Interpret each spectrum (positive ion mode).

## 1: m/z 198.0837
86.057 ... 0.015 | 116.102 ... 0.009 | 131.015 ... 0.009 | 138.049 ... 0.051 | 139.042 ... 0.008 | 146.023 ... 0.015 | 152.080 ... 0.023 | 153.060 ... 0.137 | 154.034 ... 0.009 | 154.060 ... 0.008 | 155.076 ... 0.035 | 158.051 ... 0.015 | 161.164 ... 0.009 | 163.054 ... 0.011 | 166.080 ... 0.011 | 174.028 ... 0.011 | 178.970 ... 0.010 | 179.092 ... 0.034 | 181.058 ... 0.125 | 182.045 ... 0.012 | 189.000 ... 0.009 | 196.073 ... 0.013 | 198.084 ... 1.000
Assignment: Precursor loses NH3 to 181.058, HNCO to 155.076, CH3NO to 153.060. Ion formula probably C6H13N3NaO3+. A better scan would help confirm this. Retention 0.2 min.

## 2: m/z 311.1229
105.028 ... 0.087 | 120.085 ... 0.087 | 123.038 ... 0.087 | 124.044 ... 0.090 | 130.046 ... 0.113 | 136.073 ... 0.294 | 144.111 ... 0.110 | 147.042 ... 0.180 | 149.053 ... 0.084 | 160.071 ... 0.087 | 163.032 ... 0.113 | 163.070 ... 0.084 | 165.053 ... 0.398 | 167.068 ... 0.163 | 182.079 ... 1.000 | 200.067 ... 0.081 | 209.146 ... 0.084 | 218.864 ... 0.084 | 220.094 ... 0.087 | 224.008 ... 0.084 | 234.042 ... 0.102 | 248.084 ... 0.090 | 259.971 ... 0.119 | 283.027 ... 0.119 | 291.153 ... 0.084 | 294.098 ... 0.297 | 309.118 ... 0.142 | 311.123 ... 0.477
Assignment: Precursor loses C5H7NO3 to 182.079. [M+H]+ of C14H18N2O6; probably Glutamyltyrosine, NC(CCC(=O)NC(Cc1ccc(O)cc1)C(=O)O)C(=O)O or a near isomer. Confidence 0.74. Retention 0.8 min.
Structure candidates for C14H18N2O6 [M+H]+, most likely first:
45% Glutamyltyrosine, NC(CCC(=O)NC(Cc1ccc(O)cc1)C(=O)O)C(=O)O
7% alpha-Glutamyl-Tyrosine, NC(CCC(=O)O)C(=O)NC(Cc1ccc(O)cc1)C(=O)O
5% NC(CCC(=O)NC(Cc1cccc(O)c1)C(=O)O)C(=O)O (in silico)
43% not listed

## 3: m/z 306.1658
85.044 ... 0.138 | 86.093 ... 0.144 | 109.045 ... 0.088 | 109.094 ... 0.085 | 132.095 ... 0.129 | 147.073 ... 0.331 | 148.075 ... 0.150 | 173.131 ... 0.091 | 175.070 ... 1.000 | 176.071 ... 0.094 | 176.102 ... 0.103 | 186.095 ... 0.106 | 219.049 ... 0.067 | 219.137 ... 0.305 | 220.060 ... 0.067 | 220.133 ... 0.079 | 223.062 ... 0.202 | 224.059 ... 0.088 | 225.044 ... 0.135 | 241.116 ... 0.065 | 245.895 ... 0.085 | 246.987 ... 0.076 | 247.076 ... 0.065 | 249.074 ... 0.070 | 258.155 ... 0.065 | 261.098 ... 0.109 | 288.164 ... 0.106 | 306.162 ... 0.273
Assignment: The ion is C12H24N3O6+. A better scan would help confirm this. Retention 1.0 min.

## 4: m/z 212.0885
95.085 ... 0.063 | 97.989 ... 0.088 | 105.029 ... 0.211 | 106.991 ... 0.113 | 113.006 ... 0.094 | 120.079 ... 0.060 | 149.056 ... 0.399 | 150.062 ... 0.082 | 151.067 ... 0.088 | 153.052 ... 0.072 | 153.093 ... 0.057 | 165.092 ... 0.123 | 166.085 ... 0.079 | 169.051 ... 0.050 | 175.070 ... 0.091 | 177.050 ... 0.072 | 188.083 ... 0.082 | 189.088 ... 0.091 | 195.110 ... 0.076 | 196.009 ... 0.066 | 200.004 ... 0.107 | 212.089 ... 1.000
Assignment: Precursor loses H2O + NH3 to 177.050. The ion is C8H15NNaO4+. Another ion of the same compound would help confirm this. Retention 2.2 min.

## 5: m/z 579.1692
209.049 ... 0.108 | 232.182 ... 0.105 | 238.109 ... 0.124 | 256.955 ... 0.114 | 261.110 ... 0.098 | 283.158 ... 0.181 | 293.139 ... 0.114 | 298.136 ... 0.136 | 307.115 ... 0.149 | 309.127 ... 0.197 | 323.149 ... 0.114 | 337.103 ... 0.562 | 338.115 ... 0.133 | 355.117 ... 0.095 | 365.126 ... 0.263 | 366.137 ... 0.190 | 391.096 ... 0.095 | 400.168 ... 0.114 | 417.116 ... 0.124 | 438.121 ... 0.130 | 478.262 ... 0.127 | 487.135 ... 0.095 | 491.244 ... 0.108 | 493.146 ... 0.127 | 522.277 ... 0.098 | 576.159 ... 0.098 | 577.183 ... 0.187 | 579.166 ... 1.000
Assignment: Precursor loses C6H10O5 to 417.116. Ranked ion formulas (unconfirmed): C31H33O7P2+ 0.10. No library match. Retention 2.4 min.

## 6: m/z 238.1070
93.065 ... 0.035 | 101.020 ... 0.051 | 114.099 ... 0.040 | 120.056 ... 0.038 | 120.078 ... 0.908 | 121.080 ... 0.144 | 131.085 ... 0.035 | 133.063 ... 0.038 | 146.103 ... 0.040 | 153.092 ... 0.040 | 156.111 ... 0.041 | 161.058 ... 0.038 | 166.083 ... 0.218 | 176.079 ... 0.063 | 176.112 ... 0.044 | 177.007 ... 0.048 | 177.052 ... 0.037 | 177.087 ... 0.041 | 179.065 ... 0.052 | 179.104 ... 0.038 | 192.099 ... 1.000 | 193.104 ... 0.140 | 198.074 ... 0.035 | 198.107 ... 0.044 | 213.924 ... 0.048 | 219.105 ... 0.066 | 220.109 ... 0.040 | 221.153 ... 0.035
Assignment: Precursor loses CH2O2 to 192.099. [M+H]+ of C12H15NO4; a weak lead is N-lactoyl-phenylalanine, CC(O)C(=O)NC(Cc1ccccc1)C(=O)O or something close to it. Likely class: Carboxylic acids and derivatives. A better scan would help confirm this. Confidence 0.59. Retention 2.6 min.
Structure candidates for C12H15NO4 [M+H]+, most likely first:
29% N-lactoyl-phenylalanine, CC(O)C(=O)NC(Cc1ccccc1)C(=O)O
5% 3-hydroxypropionyl phenylalanine, O=C(CCO)NC(Cc1ccccc1)C(=O)O
66% not listed

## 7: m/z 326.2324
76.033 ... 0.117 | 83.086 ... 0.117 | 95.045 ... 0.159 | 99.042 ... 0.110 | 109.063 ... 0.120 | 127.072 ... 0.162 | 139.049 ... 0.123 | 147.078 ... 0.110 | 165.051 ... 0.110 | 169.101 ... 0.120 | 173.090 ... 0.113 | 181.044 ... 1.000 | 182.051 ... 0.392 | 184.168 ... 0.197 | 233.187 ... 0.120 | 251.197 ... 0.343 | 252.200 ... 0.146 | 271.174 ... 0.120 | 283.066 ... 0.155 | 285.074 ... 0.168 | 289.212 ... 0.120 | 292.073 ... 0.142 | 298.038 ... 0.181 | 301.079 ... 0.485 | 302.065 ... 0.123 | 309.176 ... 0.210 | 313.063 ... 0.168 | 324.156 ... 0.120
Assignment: Precursor loses C2H5NO2 to 251.197. Ion formula probably C18H32NO4+. A better scan would help confirm this. Some main peaks are unassigned, so the spectrum may be mixed. Retention 2.9 min.

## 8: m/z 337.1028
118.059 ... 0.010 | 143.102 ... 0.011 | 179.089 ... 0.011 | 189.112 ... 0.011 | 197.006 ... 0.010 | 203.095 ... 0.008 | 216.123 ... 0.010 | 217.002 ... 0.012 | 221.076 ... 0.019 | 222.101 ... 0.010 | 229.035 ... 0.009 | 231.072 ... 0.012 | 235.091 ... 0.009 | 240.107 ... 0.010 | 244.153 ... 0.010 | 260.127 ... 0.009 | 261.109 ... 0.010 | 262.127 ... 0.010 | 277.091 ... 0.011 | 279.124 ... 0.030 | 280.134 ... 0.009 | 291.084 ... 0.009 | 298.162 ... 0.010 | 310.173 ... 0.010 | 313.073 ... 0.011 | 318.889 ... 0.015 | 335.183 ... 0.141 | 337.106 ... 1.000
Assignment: Ion formula probably C18H18NaO5+. Another ion of the same compound would help confirm this. Retention 3.0 min.

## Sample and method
Sample origin: Homo sapiens
Acquired on: maXis
This injection: material: skin; clinical group: healthy
Project: DrugMetabolism
MassIVE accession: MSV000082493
